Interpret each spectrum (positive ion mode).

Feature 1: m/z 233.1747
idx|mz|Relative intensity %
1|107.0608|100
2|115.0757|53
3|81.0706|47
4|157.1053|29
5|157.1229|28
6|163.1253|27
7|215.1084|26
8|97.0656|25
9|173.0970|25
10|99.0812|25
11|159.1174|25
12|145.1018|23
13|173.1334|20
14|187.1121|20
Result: By mass alone: 157.1229 C9H17O2+, 115.0757 C6H11O2+, 107.0608 C6H7N2+, 99.0812 C6H11O+. Elutes at 6.1 min.

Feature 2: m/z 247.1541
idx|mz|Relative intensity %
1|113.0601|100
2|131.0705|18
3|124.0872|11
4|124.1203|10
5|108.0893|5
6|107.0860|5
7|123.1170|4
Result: C12H23O5+; most likely C12H22O5 as [M+H]+. No structure assigned. Elutes at 5.9 min.
Fragment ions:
  131.0705 C6H11O3+
  113.0601 C6H9O2+
  107.0860 C8H11+

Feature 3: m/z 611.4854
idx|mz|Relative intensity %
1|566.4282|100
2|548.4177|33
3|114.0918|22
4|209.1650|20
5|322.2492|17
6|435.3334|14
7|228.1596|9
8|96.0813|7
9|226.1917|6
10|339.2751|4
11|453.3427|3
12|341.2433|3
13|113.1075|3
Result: Precursor loses C2H7N to 566.4282. By mass alone: 114.0918 C6H12NO+, 96.0813 C6H10N+. Elutes at 4.9 min.

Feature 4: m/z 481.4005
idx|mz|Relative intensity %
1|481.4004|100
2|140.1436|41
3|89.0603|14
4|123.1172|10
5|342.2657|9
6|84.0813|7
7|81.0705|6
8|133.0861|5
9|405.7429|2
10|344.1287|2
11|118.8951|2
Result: Likely Bis(2,2,6,6-tetramethyl-4-piperidyl)sebacate, CC1(C)CC(OC(=O)CCCCCCCCC(=O)OC2CC(C)(C)NC(C)(C)C2)CC(C)(C)N1 (C28H52N2O4, [M+H]+). Elutes at 6.1 min.
Possible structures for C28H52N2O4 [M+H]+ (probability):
  Bis(2,2,6,6-tetramethyl-4-piperidyl)sebacate, CC1(C)CC(OC(=O)CCCCCCCCC(=O)OC2CC(C)(C)NC(C)(C)C2)CC(C)(C)N1: 79%
  not listed: 21%
Fragment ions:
  481.4004 C28H53N2O4+ (precursor)
  342.2657 C19H36NO4+ (*OC(=O)CCCCCCCCC(=O)OC1CC(C)(C)NC(C)(C)C1)
  140.1436 C9H18N+ (*C1CC(C)(C)NC(C)(C)C1)
  123.1172 C9H15+
  84.0813 C5H10N+ tetrahydropyridinium (piperidine type)
  81.0705 C6H9+

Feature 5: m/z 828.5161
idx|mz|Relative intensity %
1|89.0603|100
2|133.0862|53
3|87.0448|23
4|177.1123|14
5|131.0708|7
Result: [M+NH4]+ of C36H74O19; best candidate, uncertain: OCCOCCOCCOCCOCCOCCOCCOCCOCCOCCOCCOCCOCCOCCOCCOCCOCCOCCO. Elutes at 5.2 min.
Possible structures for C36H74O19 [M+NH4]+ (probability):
  OCCOCCOCCOCCOCCOCCOCCOCCOCCOCCOCCOCCOCCOCCOCCOCCOCCOCCO: 70%
  not listed: 30%
Fragment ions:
  177.1123 C8H17O4+
  133.0862 C6H13O3+
  131.0708 C6H11O3+
  89.0603 C4H9O2+
  87.0448 C4H7O2+

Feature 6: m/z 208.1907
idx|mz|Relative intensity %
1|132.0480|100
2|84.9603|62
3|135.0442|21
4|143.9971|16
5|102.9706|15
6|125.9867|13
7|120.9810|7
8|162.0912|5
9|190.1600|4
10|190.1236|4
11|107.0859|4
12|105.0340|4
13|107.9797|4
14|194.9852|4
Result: Best ion formula, uncertain: C10H26NO3+. The call may need more than this one scan. Much of the strong signal is not assigned to this ion. Elutes at 4.9 min.

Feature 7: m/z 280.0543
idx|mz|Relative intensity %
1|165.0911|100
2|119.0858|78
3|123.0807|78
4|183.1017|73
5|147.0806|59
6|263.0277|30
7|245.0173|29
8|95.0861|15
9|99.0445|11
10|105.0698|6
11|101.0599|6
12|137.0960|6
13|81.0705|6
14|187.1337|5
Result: C10H19BrNO3+; most likely C10H15BrO3 as [M+NH4]+. No structure assigned. Elutes at 6.2 min.
Fragment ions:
  263.0277 C10H16BrO3+ (NH3 lost)
  245.0173 C10H14BrO2+ (H2O + NH3 lost)
  187.1337 C10H19O3+ (BrN lost)
  147.0806 C10H11O+
  137.0960 C9H13O+
  123.0807 C8H11O+
  119.0858 C9H11+
  105.0698 C8H9+
  101.0599 C5H9O2+
  99.0445 C5H7O2+
  95.0861 C7H11+
  81.0705 C6H9+

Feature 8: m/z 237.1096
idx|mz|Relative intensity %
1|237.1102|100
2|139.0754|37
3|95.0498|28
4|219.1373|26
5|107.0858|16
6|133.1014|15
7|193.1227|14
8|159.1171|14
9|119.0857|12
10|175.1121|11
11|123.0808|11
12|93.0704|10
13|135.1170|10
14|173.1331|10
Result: A weak lead: FA 11:2;O2, C11H18O4, [M+Na]+. Another ion of the same compound would help confirm this. Elutes at 5.8 min.
Fragment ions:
  237.1102 C11H18NaO4+ (precursor)
  139.0754 C8H11O2+ (C3H7NaO2 lost)
  135.1170 C10H15+
  133.1014 C10H13+
  123.0808 C8H11O+
  119.0857 C9H11+
  107.0858 C8H11+
  95.0498 C6H7O+
  93.0704 C7H9+

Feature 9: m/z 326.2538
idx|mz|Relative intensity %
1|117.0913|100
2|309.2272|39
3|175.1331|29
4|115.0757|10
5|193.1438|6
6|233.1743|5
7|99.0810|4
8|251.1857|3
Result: [M+NH4]+ of C15H32O6; a weak lead is PPG (5), CC(O)COC(C)COC(C)COC(C)COC(C)CO or something close to it. Elutes at 5.5 min.
Possible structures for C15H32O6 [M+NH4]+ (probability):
  PPG (5), CC(O)COC(C)COC(C)COC(C)COC(C)CO: 33%
  OCCCOCCCOCCCOCCCOCCCO: 22%
  CC(O)COCC(C)OCC(C)OCC(C)OCC(C)O (in silico): 6%
  CC(O)COC(C)COCC(C)OCC(C)OCC(C)O: 4%
  CC(O)COCC(C)OC(C)COCC(C)OC(C)CO: 3%
  not listed: 32%
Fragment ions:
  193.1438 C9H21O4+
  175.1331 C9H19O3+
  117.0913 C6H13O2+
  115.0757 C6H11O2+
  99.0810 C6H11O+

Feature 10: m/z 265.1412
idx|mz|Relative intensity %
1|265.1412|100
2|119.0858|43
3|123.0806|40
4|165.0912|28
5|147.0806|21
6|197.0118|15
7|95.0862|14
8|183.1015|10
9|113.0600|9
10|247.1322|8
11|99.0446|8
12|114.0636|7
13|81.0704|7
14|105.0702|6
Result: Best ion formula, uncertain: C13H22NaO4+. Elutes at 6.0 min.
Fragment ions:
  265.1412 C13H22NaO4+ (precursor)
  247.1322 C13H20NaO3+ (H2O lost)
  183.1015 C10H15O3+ (C3H7NaO lost)
  165.0912 C10H13O2+
  147.0806 C10H11O+
  123.0806 C8H11O+
  119.0858 C9H11+
  113.0600 C6H9O2+
  105.0702 C8H9+
  99.0446 C5H7O2+
  95.0862 C7H11+
  81.0704 C6H9+

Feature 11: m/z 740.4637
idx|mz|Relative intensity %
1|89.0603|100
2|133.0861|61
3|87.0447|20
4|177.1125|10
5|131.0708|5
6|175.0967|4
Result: Likely HO-PEG16-OH, OCCOCCOCCOCCOCCOCCOCCOCCOCCOCCOCCOCCOCCOCCOCCOCCO (C32H66O17, [M+NH4]+). Elutes at 5.0 min.
Possible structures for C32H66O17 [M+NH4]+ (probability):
  HO-PEG16-OH, OCCOCCOCCOCCOCCOCCOCCOCCOCCOCCOCCOCCOCCOCCOCCOCCO: 83%
  not listed: 17%
Fragment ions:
  177.1125 C8H17O4+ (*CCOCCOCCOCCO)
  175.0967 C8H15O4+
  133.0861 C6H13O3+ (*CCOCCOCCO)
  131.0708 C6H11O3+
  89.0603 C4H9O2+ (*CCOCCO)
  87.0447 C4H7O2+

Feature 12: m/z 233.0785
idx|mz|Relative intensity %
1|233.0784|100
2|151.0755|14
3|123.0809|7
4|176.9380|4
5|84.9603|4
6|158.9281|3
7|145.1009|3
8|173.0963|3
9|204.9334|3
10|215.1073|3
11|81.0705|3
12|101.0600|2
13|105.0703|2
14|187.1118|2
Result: Best ion formula, uncertain: C11H14NaO4+. Elutes at 5.4 min.
Fragment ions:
  233.0784 C11H14NaO4+ (precursor)
  151.0755 C9H11O2+ (C2H3NaO2 lost)
  123.0809 C8H11O+
  105.0703 C8H9+
  101.0600 C5H9O2+
  81.0705 C6H9+

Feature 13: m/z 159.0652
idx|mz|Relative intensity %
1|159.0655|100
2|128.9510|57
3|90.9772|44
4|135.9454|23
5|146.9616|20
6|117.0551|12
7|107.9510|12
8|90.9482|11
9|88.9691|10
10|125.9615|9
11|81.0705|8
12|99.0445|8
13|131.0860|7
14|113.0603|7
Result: Best ion formula, uncertain: C7H11O4+. This scan alone may not settle the call. Much of the strong signal is not assigned to this ion. Elutes at 4.9 min.

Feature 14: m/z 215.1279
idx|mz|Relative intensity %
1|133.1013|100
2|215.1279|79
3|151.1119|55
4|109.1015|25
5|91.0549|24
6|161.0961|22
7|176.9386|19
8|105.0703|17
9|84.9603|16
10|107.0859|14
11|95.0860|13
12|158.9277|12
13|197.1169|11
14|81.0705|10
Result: A weak lead: FA 11:2;O2, C11H18O4, [M+H]+. Elutes at 5.8 min.
Fragment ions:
  215.1279 C11H19O4+ (precursor)
  161.0961 C11H13O+ (3 H2O lost)
  151.1119 C10H15O+ (CH2O2 + H2O lost)
  133.1013 C10H13+ (CH6O4 lost)
  109.1015 C8H13+
  107.0859 C8H11+
  105.0703 C8H9+
  95.0860 C7H11+
  91.0549 C7H7+
  81.0705 C6H9+

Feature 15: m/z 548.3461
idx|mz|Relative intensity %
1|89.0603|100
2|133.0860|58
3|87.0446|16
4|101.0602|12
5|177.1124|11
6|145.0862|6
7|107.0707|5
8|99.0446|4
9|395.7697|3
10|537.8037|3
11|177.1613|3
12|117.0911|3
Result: By mass alone: 145.0862 C7H13O3+, 133.0860 C6H13O3+, 101.0602 C5H9O2+, 89.0603 C4H9O2+, 87.0446 C4H7O2+. Often a marker: 133.0860 (polyethylene glycol unit), 89.0603 (polyethylene glycol unit); isomers are possible. Elutes at 5.4 min.

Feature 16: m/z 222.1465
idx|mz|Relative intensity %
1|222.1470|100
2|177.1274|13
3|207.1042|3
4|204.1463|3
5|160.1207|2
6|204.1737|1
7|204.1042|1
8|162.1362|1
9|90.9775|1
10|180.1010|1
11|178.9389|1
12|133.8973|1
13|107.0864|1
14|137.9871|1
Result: The ion is C11H21NNaO2+. Another ion of the same compound would help confirm this. Elutes at 6.1 min.

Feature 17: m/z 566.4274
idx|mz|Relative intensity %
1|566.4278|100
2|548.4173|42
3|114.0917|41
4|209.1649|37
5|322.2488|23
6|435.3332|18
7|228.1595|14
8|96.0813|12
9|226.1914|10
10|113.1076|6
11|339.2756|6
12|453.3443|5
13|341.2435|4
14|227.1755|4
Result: [M+H]+ of C30H55N5O5; best candidate, uncertain: O=C1CCCCCNC(=O)CCCCCNC(=O)CCCCCNC(=O)CCCCCNC(=O)CCCCCN1. Elutes at 4.7 min.
Possible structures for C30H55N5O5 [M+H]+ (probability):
  O=C1CCCCCNC(=O)CCCCCNC(=O)CCCCCNC(=O)CCCCCNC(=O)CCCCCN1: 58%
  not listed: 42%
Fragment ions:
  566.4278 C30H56N5O5+ (precursor)
  548.4173 C30H54N5O4+ (H2O lost)
  453.3443 C24H45N4O4+
  435.3332 C24H43N4O3+
  341.2435 C16H31N5O3+•
  339.2756 C18H35N4O2+
  228.1595 C12H22NO3+
  227.1755 C12H23N2O2+
  226.1914 C12H24N3O+
  209.1649 C12H21N2O+
  114.0917 C6H12NO+
  113.1076 C6H13N2+
  96.0813 C6H10N+

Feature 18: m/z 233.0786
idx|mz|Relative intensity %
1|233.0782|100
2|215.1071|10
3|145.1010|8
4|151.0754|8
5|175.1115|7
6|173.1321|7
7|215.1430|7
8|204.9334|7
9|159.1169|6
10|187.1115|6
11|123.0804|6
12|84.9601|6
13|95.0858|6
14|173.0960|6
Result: Best ion formula, uncertain: C11H14NaO4+. This scan alone may not settle the call. Elutes at 6.0 min.

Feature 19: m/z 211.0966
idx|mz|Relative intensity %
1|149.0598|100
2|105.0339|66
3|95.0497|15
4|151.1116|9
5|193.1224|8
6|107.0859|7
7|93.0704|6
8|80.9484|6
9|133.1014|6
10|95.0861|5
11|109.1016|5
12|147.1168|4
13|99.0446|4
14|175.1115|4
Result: [M+H]+ of C11H14O4; best candidate, uncertain: 2-(2-Hydroxyethoxy)ethyl benzoate, O=C(OCCOCCO)c1ccccc1. Elutes at 5.9 min.
Possible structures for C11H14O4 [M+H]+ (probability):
  2-(2-Hydroxyethoxy)ethyl benzoate, O=C(OCCOCCO)c1ccccc1: 56%
  not listed: 44%
Fragment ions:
  149.0598 C9H9O2+ (C2H6O2 lost)
  133.1014 C10H13+ (CH2O4 lost)
  109.1016 C8H13+
  107.0859 C8H11+
  105.0339 C7H5O+
  99.0446 C5H7O2+
  95.0861 C7H11+
  95.0497 C6H7O+
  93.0704 C7H9+

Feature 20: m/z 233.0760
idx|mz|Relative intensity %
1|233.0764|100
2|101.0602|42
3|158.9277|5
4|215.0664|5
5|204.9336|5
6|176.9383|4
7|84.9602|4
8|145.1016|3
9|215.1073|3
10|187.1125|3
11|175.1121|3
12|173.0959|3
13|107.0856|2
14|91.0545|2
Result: Precursor loses H2O to 215.0664. By mass alone: 145.1016 C11H13+, 107.0856 C8H11+, 101.0602 C5H9O2+. Tentative formulas, best first: C10H18O2PS+ (44% of fragment height). Elutes at 5.2 min.

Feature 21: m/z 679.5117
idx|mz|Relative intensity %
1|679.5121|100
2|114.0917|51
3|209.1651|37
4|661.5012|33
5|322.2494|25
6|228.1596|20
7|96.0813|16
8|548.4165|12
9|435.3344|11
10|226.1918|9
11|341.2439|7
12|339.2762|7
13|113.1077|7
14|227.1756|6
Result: Best ion formula, uncertain: C36H67N6O6+. This scan alone may not settle the call. Elutes at 5.2 min.
Fragment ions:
  679.5121 C36H67N6O6+ (precursor)
  661.5012 C36H65N6O5+ (H2O lost)
  435.3344 C24H43N4O3+
  341.2439 C18H33N2O4+
  339.2762 C18H35N4O2+
  322.2494 C18H32N3O2+
  228.1596 C12H22NO3+
  227.1756 C12H23N2O2+
  226.1918 C12H24N3O+
  209.1651 C12H21N2O+
  114.0917 C6H12NO+
  113.1077 C6H13N2+
  96.0813 C6H10N+

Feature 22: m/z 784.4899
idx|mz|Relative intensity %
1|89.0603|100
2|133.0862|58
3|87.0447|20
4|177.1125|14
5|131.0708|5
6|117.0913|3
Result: Likely HO-PEG17-OH, OCCOCCOCCOCCOCCOCCOCCOCCOCCOCCOCCOCCOCCOCCOCCOCCOCCO (C34H70O18, [M+NH4]+). Elutes at 5.1 min.
Possible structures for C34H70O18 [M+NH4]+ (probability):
  HO-PEG17-OH, OCCOCCOCCOCCOCCOCCOCCOCCOCCOCCOCCOCCOCCOCCOCCOCCOCCO: 87%
  not listed: 13%
Fragment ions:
  177.1125 C8H17O4+ (*CCOCCOCCOCCO)
  133.0862 C6H13O3+ (*CCOCCOCCO)
  131.0708 C6H11O3+
  89.0603 C4H9O2+ (*CCOCCO)
  87.0447 C4H7O2+

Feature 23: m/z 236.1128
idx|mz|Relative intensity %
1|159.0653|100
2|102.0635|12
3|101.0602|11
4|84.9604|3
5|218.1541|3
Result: Likely triacetin, CC(=O)OCC(COC(C)=O)OC(C)=O (C9H14O6, [M+NH4]+). Elutes at 5.0 min.
Possible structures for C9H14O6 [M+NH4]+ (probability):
  triacetin, CC(=O)OCC(COC(C)=O)OC(C)=O: 73%
  1,1-diacetyloxypropan-2-yl acetate, CC(=O)OC(C)C(OC(C)=O)OC(C)=O: 6%
  not listed: 21%
Fragment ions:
  159.0653 C7H11O4+ (C2H7NO2 lost)
  101.0602 C5H9O2+

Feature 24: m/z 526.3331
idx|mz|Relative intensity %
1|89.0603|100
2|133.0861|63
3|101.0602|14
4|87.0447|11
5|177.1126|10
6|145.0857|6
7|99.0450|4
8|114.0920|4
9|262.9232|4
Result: By mass alone: 133.0861 C6H13O3+, 101.0602 C5H9O2+, 89.0603 C4H9O2+, 87.0447 C4H7O2+. Often a marker: 133.0861 (polyethylene glycol unit), 89.0603 (polyethylene glycol unit); isomers are possible. Elutes at 5.3 min.

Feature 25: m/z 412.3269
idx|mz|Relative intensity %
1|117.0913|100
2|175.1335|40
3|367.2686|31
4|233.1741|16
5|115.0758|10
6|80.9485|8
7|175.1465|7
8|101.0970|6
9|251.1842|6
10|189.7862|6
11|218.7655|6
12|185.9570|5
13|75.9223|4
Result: Best ion formula, uncertain: C20H46NO7+. Elutes at 6.2 min.
Possible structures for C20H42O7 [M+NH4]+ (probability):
  CCOCC(C)OCC(C)OCC(C)OCC(C)OCC(C)OCC(C)O: 32%
  CCOC(C)COC(C)COC(C)COC(C)COC(C)COC(C)CO: 15%
  not listed: 53%
Fragment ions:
  175.1335 C9H19O3+
  117.0913 C6H13O2+
  115.0758 C6H11O2+
  101.0970 C6H13O+

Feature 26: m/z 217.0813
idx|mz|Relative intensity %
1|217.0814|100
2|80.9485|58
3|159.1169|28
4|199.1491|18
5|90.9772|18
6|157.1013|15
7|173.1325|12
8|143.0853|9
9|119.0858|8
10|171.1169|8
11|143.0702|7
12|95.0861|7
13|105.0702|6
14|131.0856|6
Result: By mass alone: 157.1013 C12H13+, 131.0856 C10H11+, 105.0702 C8H9+. Elutes at 5.9 min.

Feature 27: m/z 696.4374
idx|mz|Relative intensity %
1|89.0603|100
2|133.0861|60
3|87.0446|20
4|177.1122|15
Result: Likely HO-PEG15-OH, OCCOCCOCCOCCOCCOCCOCCOCCOCCOCCOCCOCCOCCOCCOCCO (C30H62O16, [M+NH4]+). Elutes at 4.8 min.
Possible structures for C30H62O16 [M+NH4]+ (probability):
  HO-PEG15-OH, OCCOCCOCCOCCOCCOCCOCCOCCOCCOCCOCCOCCOCCOCCOCCO: 89%
  not listed: 11%
Fragment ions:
  177.1122 C8H17O4+ (*CCOCCOCCOCCO)
  133.0861 C6H13O3+ (*CCOCCOCCO)
  89.0603 C4H9O2+ (*CCOCCO)
  87.0446 C4H7O2+

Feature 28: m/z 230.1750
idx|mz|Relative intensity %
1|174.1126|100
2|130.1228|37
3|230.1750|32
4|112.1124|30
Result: Likely Icaridin, CCC(C)OC(=O)N1CCCCC1CCO (C12H23NO3, [M+H]+). Elutes at 4.8 min.
Possible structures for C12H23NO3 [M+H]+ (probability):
  Icaridin, CCC(C)OC(=O)N1CCCCC1CCO: 81%
  not listed: 19%
Fragment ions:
  230.1750 C12H24NO3+ (precursor)
  174.1126 C8H16NO3+ (*OC(=O)N1CCCCC1CCO)
  130.1228 C7H16NO+ (*N1CCCCC1CCO)
  112.1124 C7H14N+

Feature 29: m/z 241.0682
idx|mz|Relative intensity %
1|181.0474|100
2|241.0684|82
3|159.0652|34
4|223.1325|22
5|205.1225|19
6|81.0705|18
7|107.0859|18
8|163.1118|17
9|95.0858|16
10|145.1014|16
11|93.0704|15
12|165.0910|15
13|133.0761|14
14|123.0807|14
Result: [M+Na]+ of C9H14O6; a weak lead is triacetin, CC(=O)OCC(COC(C)=O)OC(C)=O or something close to it. Elutes at 5.0 min.
Possible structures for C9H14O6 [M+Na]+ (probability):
  triacetin, CC(=O)OCC(COC(C)=O)OC(C)=O: 30%
  not listed: 70%
Fragment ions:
  241.0684 C9H14NaO6+ (precursor)
  181.0474 C7H10NaO4+ (C2H4O2 lost)
  159.0652 C7H11O4+ (C2H3NaO2 lost)
  123.0807 C8H11O+
  95.0858 C7H11+
  93.0704 C7H9+
  81.0705 C6H9+

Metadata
Instrument: Q Exactive
Sample: run type: blank
Dataset: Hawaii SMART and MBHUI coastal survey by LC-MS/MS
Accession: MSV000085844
